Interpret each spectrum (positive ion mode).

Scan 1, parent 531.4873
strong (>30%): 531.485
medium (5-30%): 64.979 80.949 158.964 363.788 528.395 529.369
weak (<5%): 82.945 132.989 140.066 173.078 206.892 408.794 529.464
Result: Tentative composition C32H64N2NaO2+. This ion alone may not settle the call. It comes off at 649 s.

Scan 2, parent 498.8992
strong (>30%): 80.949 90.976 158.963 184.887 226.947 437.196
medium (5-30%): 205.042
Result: Reads as inorganic or metal-containing ion. Estimated probability 0.80. It comes off at 666 s.

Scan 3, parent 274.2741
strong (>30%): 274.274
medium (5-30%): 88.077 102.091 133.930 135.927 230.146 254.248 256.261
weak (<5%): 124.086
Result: The ion is C16H36NO2+. It comes off at 682 s.

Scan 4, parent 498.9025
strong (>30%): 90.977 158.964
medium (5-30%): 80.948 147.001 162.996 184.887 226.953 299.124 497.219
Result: Reads as inorganic or metal-containing ion. Estimated probability 0.80. It comes off at 700 s.

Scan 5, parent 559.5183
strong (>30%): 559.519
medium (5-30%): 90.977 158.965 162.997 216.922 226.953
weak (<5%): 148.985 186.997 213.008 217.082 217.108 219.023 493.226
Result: Reads as inorganic or metal-containing ion. Estimated probability 0.80. It comes off at 703 s.

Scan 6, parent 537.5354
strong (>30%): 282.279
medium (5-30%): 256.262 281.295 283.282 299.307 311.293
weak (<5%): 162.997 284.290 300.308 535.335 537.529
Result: [M+H]+ of C34H68N2O2; a weak lead is N-[2-(hexadecanoylamino)ethyl]hexadecanamide, CCCCCCCCCCCCCCCC(=O)NCCNC(=O)CCCCCCCCCCCCCCC or something close to it. Class: Fatty Acyls. Estimated probability 0.68. It comes off at 710 s.
Possible structures for C34H68N2O2 [M+H]+ (probability): N-[2-(hexadecanoylamino)ethyl]hexadecanamide, CCCCCCCCCCCCCCCC(=O)NCCNC(=O)CCCCCCCCCCCCCCC 68% | other 32%

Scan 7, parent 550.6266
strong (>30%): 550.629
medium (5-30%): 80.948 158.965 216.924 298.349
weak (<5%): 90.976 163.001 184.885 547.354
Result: Reads as inorganic or metal-containing ion. Estimated probability 0.80. It comes off at 721 s.

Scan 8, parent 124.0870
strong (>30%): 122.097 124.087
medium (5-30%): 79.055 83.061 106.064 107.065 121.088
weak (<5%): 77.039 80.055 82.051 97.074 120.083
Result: The ion is C6H10N3+. It comes off at 730 s.

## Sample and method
Source given for the study: Marine Sediment
Instrument: impact
Study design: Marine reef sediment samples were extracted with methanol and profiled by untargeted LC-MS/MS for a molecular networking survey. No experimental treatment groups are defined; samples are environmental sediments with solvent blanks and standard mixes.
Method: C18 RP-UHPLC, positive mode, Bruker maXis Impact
Extract: 50% methanol
Material: marine reef sediment
Project: SEED Sediment Samples Dec 2018
